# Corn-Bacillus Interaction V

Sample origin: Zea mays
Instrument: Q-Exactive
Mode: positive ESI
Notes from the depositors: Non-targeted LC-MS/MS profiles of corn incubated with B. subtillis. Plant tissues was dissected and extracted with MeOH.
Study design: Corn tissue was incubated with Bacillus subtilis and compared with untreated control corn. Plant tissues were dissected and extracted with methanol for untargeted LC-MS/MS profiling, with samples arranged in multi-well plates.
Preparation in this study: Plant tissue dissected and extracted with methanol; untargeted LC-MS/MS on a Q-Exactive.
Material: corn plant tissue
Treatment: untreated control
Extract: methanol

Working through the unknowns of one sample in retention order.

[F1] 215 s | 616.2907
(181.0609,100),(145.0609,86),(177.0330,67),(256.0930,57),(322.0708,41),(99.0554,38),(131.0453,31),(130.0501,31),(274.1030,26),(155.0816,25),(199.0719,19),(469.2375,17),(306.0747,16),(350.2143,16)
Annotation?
Fragments with one fitting formula: 130.0501 C5H8NO3+, 99.0554 C4H7N2O+. No confident formula. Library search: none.

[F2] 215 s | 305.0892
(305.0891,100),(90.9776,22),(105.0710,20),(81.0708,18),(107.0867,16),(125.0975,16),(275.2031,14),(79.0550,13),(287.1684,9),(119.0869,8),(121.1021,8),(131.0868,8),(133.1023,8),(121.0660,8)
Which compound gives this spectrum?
Ion formula probably C16H14N2NaO3+. A better scan would help confirm this.

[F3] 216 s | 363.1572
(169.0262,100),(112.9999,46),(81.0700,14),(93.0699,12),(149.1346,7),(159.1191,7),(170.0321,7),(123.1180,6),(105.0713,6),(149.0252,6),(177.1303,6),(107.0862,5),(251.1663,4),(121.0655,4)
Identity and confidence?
Fragments with one fitting formula: 123.1180 C9H15+, 93.0699 C7H9+, 81.0700 C6H9+. No confident formula. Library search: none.

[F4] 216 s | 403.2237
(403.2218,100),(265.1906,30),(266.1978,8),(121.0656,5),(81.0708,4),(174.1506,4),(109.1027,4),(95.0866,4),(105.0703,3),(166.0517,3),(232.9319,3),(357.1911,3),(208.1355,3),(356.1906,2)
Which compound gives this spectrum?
Ion formula probably C25H32NaO3+. This ion alone may not settle the call.

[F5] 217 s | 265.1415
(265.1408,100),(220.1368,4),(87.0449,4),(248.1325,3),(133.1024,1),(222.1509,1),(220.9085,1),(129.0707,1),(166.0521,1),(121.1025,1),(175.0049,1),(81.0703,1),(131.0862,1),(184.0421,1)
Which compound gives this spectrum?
Fragments with one fitting formula: 87.0449 C4H7O2+, 81.0703 C6H9+. No confident formula. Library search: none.

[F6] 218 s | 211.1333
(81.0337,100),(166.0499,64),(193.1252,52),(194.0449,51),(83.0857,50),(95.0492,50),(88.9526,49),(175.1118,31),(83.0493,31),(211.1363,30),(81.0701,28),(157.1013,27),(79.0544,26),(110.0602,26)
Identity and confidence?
[M+H]+ of C12H18O3; best candidate, uncertain: 2-furan-octanoic acid, O=C(O)CCCCCCCc1ccco1. (p = 0.52).
Peak formulas, by exact mass: m/z 79.0544 C6H7+ | m/z 81.0337 C5H5O+ | m/z 81.0701 C6H9+ | m/z 83.0493 C5H7O+ | m/z 83.0857 C6H11+ | m/z 95.0492 C6H7O+ | m/z 157.1013 C12H13+ (loss of 3 H2O) | m/z 175.1118 C12H15O+ (loss of 2 H2O)
Ranked candidates for C12H18O3 [M+H]+: 2-furan-octanoic acid, O=C(O)CCCCCCCc1ccco1, p=0.52 | none of these, p=0.48

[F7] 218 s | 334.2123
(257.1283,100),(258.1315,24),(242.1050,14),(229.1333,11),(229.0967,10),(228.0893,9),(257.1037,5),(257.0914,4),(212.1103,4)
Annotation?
Ion formula probably C18H28N3O3+. (p = 0.80).
Peak formulas, by exact mass: m/z 229.1333 C14H17N2O+ | m/z 257.1283 C15H17N2O2+ (loss of C3H11NO)

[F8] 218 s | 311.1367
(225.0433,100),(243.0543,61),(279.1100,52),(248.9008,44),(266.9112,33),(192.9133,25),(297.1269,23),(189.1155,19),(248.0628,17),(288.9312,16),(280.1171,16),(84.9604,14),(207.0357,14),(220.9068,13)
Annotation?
Losses from the precursor: CH4O to 279.1100. No confident formula. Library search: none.

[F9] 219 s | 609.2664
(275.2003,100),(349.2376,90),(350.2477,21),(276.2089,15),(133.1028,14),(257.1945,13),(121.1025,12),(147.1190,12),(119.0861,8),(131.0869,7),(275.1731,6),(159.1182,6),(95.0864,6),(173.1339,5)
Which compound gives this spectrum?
Likely formula C27H45O13P ([M+H]+, ion C27H46O13P+). (p = 0.79).
Peak formulas, by exact mass: m/z 95.0864 C7H11+ | m/z 119.0861 C9H11+ | m/z 275.2003 C18H27O2+ | m/z 276.2089 C18H28O2+• | m/z 349.2376 C21H33O4+ | m/z 350.2477 C21H34O4+•

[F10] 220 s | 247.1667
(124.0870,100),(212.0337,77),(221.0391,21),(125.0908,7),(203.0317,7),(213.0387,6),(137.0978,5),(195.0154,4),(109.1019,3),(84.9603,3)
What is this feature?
Ion formula probably C12H19N6+. A better scan would help confirm this. (p = 0.85).
Peak formulas, by exact mass: m/z 124.0870 C6H10N3+

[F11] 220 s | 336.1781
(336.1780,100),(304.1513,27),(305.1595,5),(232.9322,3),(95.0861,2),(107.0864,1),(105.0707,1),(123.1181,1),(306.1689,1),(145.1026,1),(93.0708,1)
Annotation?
Ion formula probably C16H27NNaO5+. (p = 0.62).
Peak formulas, by exact mass: m/z 95.0861 C7H11+ | m/z 105.0707 C8H9+ | m/z 107.0864 C8H11+ | m/z 304.1513 C15H23NNaO4+ (loss of CH4O) | m/z 305.1595 C15H24NNaO4+• | m/z 336.1780 C16H27NNaO5+ (precursor)

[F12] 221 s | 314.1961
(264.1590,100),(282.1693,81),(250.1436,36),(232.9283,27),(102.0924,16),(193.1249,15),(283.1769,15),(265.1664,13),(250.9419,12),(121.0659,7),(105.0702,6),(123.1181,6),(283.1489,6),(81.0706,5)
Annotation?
Ion formula probably C16H28NO5+. (p = 0.51).
Peak formulas, by exact mass: m/z 81.0706 C6H9+ | m/z 102.0924 C5H12NO+ | m/z 105.0702 C8H9+ | m/z 121.0659 C8H9O+ | m/z 250.1436 C14H20NO3+ (loss of C2H8O2) | m/z 264.1590 C15H22NO3+ (loss of CH6O2) | m/z 265.1664 C15H23NO3+• | m/z 282.1693 C15H24NO4+ (loss of CH4O) | m/z 283.1769 C15H25NO4+•

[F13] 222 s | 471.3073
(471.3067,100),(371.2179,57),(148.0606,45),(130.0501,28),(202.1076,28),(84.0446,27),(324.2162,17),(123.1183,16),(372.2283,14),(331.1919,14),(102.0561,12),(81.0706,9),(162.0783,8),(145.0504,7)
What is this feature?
Ion formula probably C24H43N2O7+. A better scan would help confirm this. (p = 0.76).
Peak formulas, by exact mass: m/z 81.0706 C6H9+ | m/z 84.0446 C4H6NO+ | m/z 102.0561 C4H8NO2+ | m/z 130.0501 C5H8NO3+ | m/z 145.0504 C6H9O4+ | m/z 148.0606 C5H10NO4+ | m/z 162.0783 C9H10N2O+• | m/z 202.1076 C9H16NO4+ | m/z 324.2162 C18H30NO4+ | m/z 371.2179 C18H31N2O6+ | m/z 471.3067 C24H43N2O7+ (precursor)

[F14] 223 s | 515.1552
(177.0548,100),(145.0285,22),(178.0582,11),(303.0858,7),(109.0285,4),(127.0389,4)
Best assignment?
Likely formula C26H26O11 ([M+H]+, ion C26H27O11+). (p = 0.71).
Peak formulas, by exact mass: m/z 109.0285 C6H5O2+ | m/z 145.0285 C9H5O2+ | m/z 177.0548 C10H9O3+ | m/z 303.0858 C16H15O6+
Ranked candidates for C26H28O12 [M+H-H2O]+: COc1cc(C=CC(=O)OC2C(O)C(O)C(O)C(OC(=O)C=Cc3ccc(O)c(OC)c3)C2O)ccc1O, p=0.09 | COc1cc(C=CC(=O)OC2C(O)C(O)C(OC(=O)C=Cc3ccc(O)c(OC)c3)C(O)C2O)ccc1O, p=0.06 | none of these, p=0.85

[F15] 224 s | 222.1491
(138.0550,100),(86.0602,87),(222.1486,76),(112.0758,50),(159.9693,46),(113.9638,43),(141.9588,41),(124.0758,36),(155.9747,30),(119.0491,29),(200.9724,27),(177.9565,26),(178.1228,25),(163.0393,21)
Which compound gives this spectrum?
Ion formula probably C13H20NO2+. (p = 0.86).
Peak formulas, by exact mass: m/z 86.0602 C4H8NO+ | m/z 112.0758 C6H10NO+ | m/z 119.0491 C8H7O+ | m/z 124.0758 C7H10NO+ (loss of C6H10O) | m/z 138.0550 C7H8NO2+ (loss of C6H12) | m/z 178.1228 C11H16NO+ (loss of C2H4O) | m/z 222.1486 C13H20NO2+ (precursor)

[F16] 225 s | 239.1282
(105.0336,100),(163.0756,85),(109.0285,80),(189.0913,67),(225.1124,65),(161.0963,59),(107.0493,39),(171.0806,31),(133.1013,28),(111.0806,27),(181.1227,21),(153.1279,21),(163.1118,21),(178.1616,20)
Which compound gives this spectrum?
Ion formula C13H19O4+; adduct and structure open. A better scan would help confirm this. (p = 0.96).
Peak formulas, by exact mass: m/z 105.0336 C7H5O+ | m/z 107.0493 C7H7O+ | m/z 109.0285 C6H5O2+ | m/z 111.0806 C7H11O+ | m/z 133.1013 C10H13+ | m/z 153.1279 C10H17O+ (loss of C3H2O3) | m/z 161.0963 C11H13O+ (loss of C2H6O3) | m/z 163.0756 C10H11O2+ (loss of C3H8O2) | m/z 163.1118 C11H15O+ (loss of C2H4O3) | m/z 171.0806 C12H11O+ (loss of CH8O3) | m/z 181.1227 C11H17O2+ (loss of C2H2O2) | m/z 189.0913 C12H13O2+ (loss of CH6O2) | m/z 225.1124 C12H17O4+ (loss of CH2)

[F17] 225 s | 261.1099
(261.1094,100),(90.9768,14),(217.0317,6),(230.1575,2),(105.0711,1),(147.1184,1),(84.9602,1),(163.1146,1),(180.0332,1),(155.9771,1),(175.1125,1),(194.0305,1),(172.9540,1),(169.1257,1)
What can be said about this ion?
Ion formula probably C13H18NaO4+. This ion alone may not settle the call.

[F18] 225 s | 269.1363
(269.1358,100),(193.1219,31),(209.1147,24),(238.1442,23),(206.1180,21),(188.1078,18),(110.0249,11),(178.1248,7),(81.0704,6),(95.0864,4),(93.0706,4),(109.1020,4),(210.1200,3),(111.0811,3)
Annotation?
Ion formula C12H22NaO5+; adduct and structure open. A better scan would help confirm this.

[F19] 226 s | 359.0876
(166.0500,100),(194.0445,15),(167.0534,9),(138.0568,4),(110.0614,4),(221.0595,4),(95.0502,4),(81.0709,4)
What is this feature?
Ranked ion formulas (unconfirmed): C18H16FN2O3S+ 0.14. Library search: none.

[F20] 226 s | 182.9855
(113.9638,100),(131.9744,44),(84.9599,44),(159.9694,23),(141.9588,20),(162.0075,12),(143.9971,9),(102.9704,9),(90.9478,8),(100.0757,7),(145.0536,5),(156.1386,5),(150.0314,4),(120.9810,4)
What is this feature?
Likely inorganic or metal-containing ion. (p = 0.80)

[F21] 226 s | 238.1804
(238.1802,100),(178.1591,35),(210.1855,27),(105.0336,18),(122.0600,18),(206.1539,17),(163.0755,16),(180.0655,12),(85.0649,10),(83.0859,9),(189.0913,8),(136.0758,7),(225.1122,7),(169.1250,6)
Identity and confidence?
Likely formula C14H23NO2 ([M+H]+, ion C14H24NO2+). (p = 0.77).
Peak formulas, by exact mass: m/z 83.0859 C6H11+ | m/z 85.0649 C5H9O+ | m/z 105.0336 C7H5O+ | m/z 122.0600 C7H8NO+ | m/z 136.0758 C8H10NO+ | m/z 178.1591 C12H20N+ (loss of C2H4O2) | m/z 206.1539 C13H20NO+ (loss of CH4O) | m/z 210.1855 C13H24NO+ (loss of CO) | m/z 238.1802 C14H24NO2+ (precursor)

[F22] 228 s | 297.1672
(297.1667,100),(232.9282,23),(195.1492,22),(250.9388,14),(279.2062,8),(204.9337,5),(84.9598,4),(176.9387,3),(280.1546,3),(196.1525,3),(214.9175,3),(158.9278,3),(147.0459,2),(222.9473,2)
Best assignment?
Likely inorganic or metal-containing ion. A better scan would help confirm this. (p = 0.78)

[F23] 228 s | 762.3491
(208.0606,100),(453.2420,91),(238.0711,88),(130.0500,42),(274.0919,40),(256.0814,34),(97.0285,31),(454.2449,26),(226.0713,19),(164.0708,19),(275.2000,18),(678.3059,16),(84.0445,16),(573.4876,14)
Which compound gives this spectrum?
Fragments with one fitting formula: 130.0500 C5H8NO3+, 84.0445 C4H6NO+. Possible markers: 84.0445 (glutamate or glutamine fragment). No confident formula. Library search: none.

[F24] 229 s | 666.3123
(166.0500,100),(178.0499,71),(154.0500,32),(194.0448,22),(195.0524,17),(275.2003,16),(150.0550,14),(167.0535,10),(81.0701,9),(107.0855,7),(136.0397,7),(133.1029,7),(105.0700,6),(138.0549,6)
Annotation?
Fragments with one fitting formula: 107.0855 C8H11+, 105.0700 C8H9+, 81.0701 C6H9+. No confident formula. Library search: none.

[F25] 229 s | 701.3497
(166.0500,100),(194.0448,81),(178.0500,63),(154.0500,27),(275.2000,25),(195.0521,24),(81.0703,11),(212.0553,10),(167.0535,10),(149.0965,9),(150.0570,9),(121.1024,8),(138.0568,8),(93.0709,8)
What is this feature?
Ranked ion formulas (unconfirmed): C40H47F2N4O5+ 0.55. Top candidate: [M+H]+ of C40H46F2N4O5. If C40H47F2N4O5+: main product ions: 212.0553 C9H10NO5+, 150.0570 C5H9FNO3+, 138.0568 C4H9FNO3+, 81.0703 C6H9+. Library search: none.

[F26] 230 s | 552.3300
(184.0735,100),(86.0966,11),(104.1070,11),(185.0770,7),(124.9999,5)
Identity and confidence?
Tentatively the lipid LPC 18:2;O2 (C26H50NO9P, [M+H]+). (p = 0.90).
Peak formulas, by exact mass: m/z 86.0966 C5H12N+ | m/z 104.1070 C5H14NO+ | m/z 124.9999 C2H6O4P+ | m/z 184.0735 C5H15NO4P+

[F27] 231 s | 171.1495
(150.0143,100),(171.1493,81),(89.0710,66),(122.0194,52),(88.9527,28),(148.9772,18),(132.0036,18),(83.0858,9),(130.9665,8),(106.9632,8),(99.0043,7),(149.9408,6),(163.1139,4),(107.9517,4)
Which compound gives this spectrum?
Ion formula probably C9H19N2O+. The call may need more than this one scan. Some main peaks are unassigned, so the spectrum may be mixed.

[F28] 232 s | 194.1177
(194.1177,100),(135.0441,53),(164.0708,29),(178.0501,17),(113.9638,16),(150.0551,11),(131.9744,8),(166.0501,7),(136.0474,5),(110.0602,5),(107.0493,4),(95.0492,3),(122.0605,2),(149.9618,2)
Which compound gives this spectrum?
Likely formula C11H15NO2 ([M+H]+, ion C11H16NO2+). (p = 0.72).
Peak formulas, by exact mass: m/z 95.0492 C6H7O+ (loss of C5H9NO) | m/z 107.0493 C7H7O+ (loss of C4H9NO) | m/z 110.0602 C6H8NO+ (loss of C5H8O) | m/z 135.0441 C8H7O2+ (loss of C3H9N) | m/z 150.0551 C8H8NO2+ (loss of C3H8) | m/z 164.0708 C9H10NO2+ (loss of C2H6) | m/z 194.1177 C11H16NO2+ (precursor)

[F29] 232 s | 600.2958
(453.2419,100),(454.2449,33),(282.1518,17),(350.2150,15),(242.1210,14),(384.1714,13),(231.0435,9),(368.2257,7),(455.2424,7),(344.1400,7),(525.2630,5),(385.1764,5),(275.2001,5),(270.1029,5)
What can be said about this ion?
Ion formula probably C28H46N3O9S+. This ion alone may not settle the call. (p = 0.62).
Peak formulas, by exact mass: m/z 242.1210 C12H20NO2S+ | m/z 270.1029 C18H12N3+ | m/z 275.2001 C18H27O2+ | m/z 282.1518 C15H24NO2S+ | m/z 350.2150 C20H32NO2S+ | m/z 453.2419 C23H37N2O5S+ | m/z 525.2630 C26H41N2O7S+ (loss of C2H5NO2)
